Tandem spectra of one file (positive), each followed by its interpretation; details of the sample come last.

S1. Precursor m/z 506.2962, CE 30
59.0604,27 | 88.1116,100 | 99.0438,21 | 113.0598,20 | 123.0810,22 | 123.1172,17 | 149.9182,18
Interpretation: Low-mass fragments fit 113.0598 C6H9O2+, 99.0438 C5H7O2+, 88.1116 C5H14N+, 59.0604 C2H7N2+. The spectrum may be mixed. tR 379 s.

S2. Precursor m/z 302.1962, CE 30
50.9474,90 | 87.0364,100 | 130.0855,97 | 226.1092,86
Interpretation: Tentative composition C15H28NO5+. This scan alone may not settle the call. Much of the strong signal is not assigned to this ion. tR 378 s.

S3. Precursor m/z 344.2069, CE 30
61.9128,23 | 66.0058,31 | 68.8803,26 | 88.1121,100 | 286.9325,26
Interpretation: Tentative composition C17H30NO6+. This ion alone may not settle the call. Much of the strong signal is not assigned to this ion. The spectrum may be mixed. tR 381 s.

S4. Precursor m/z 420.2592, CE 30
59.0605,90 | 71.0853,77 "C5H11+" | 88.1120,100 | 97.0650,93 "C6H9O+" | 202.8525,66 | 283.7369,68
Interpretation: Tentative composition C20H38NO8+. This scan alone may not settle the call. (p = 0.87). tR 378 s.

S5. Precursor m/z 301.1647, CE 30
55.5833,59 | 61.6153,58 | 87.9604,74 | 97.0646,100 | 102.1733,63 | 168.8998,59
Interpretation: Tentative composition C15H25O6+. This ion alone may not settle the call. Much of the strong signal is not assigned to this ion. tR 381 s.

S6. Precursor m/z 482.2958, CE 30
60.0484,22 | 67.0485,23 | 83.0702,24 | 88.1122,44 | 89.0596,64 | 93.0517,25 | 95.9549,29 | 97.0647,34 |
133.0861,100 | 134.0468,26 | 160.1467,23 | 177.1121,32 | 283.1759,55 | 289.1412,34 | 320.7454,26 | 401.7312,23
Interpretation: Composition C22H44NO10+; not identified further. This scan alone may not settle the call. The spectrum may be mixed. tR 381 s.

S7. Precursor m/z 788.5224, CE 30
86.0964,3 | 184.0733,100 "C5H15NO4P+" | 185.0770,2
Interpretation: Tentative composition C45H75NO8P+. This scan alone may not settle the call. (p = 0.87). tR 379 s.

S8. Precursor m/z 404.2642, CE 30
76.8146,14 | 88.1120,100 "C5H14N+" | 119.9033,15 | 152.0456,16 "C8H8O3+•" | 222.4447,14 | 263.4543,17
Interpretation: Tentative composition C20H38NO7+. This scan alone may not settle the call. (p = 0.89). tR 381 s.

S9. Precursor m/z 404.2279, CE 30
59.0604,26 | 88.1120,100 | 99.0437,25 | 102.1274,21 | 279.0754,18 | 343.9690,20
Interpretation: Low-mass fragments fit 102.1274 C6H16N+, 99.0437 C5H7O2+, 88.1120 C5H14N+, 59.0604 C2H7N2+. The spectrum may be mixed. tR 379 s.

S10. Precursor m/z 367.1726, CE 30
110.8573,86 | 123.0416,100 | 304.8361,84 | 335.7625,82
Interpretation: Composition C17H28NaO7+; not identified further. This ion alone may not settle the call. Much of the strong signal is not assigned to this ion. The spectrum may be mixed. tR 381 s.

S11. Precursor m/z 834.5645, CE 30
184.0732,100 "C5H15NO4P+" | 834.5554,4 "C47H81NO9P+ precursor"
Interpretation: Tentative composition C47H81NO9P+. (p = 0.68). tR 379 s.

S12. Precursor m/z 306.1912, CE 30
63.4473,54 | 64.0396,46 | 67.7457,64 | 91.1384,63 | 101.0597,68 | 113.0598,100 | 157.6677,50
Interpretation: Composition C14H28NO6+; not identified further. Much of the strong signal is not assigned to this ion. tR 378 s.

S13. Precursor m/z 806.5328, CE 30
86.0965,6 "C5H12N+" | 106.1442,3 | 113.8440,4 | 122.0371,3 | 157.1362,4 | 184.0733,100 | 185.0782,5 | 250.1965,4 |
623.4516,4 | 806.5302,5 "C43H78NNaO9P+ precursor"
Interpretation: Tentative composition C43H78NNaO9P+. This ion alone may not settle the call. (p = 0.86) The spectrum may be mixed. tR 381 s.

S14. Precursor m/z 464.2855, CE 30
63.0244,52 | 74.0965,77 "C4H12N+" | 88.1119,100 "C5H14N+" | 97.0645,49 "C6H9O+" | 98.1150,44 | 102.1273,48 "C6H16N+" | 113.0606,43 | 139.0750,50 "C8H11O2+" |
162.1088,50
Interpretation: Tentative composition C22H42NO9+. This ion alone may not settle the call. (p = 0.59) The spectrum may be mixed. tR 380 s.

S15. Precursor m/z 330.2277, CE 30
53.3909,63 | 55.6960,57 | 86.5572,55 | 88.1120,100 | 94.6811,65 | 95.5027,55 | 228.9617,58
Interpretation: Tentative composition C17H32NO5+. This scan alone may not settle the call. Much of the strong signal is not assigned to this ion. The spectrum may be mixed. tR 379 s.

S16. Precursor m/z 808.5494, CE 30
86.0965,4 | 184.0519,4 | 184.0732,100 "C5H15NO4P+" | 185.0778,3 | 625.4737,4 "C40H66O3P+ loss of C5H13NO6" | 808.5414,4 "C45H79NO9P+ precursor"
Interpretation: Tentative composition C45H79NO9P+. tR 379 s.

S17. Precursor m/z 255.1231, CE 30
51.0646,61 | 95.0851,65 "C7H11+ loss of C6H8O5" | 111.0437,100 "C6H7O2+ loss of C7H12O3" | 191.1067,72 "C12H15O2+ loss of CH2O2 + H2O" | 195.1382,85 | 201.1319,75
Interpretation: Tentative composition C13H19O5+. This scan alone may not settle the call. (p = 0.77) The spectrum may be mixed. tR 381 s.

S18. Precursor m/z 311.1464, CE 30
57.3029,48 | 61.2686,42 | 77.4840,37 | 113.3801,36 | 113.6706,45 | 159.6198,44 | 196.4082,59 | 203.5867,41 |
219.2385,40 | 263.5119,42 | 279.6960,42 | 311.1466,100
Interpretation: Composition C14H24NaO6+; not identified further. This ion alone may not settle the call. Much of the strong signal is not assigned to this ion. The spectrum may be mixed. tR 381 s.

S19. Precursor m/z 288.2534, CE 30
50.2530,16 | 88.0755,43 "C4H10NO+" | 106.0864,100 "C4H12NO2+ loss of C12H22O" | 112.2592,18 | 129.6602,17 | 143.6362,16 | 260.3996,18 | 267.4326,16 |
288.2533,29 "C16H34NO3+ precursor"
Interpretation: Likely Lauryl diethanolamide, CCCCCCCCCCCC(=O)N(CCO)CCO or a close isomer (C16H33NO3, [M+H]+). (p = 0.71) The spectrum may be mixed. tR 379 s.
Structure candidates for C16H33NO3 [M+H]+, most likely first: Lauryl diethanolamide, CCCCCCCCCCCC(=O)N(CCO)CCO 0.44; something else 0.56

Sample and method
Species: Caenorhabditis elegans
Acquired on: Thermo Orbitrap ID-X Tribrid
Material: whole worms (day 1 adults)
Time: day 1 adult
Medium: NGM plates with OP50, 51 mM NaCl
Genotype: osm-8(dr170) mutant
Method: positive mode lipidomics, C18
Run details: sample source: C.Elegans tissue
Study: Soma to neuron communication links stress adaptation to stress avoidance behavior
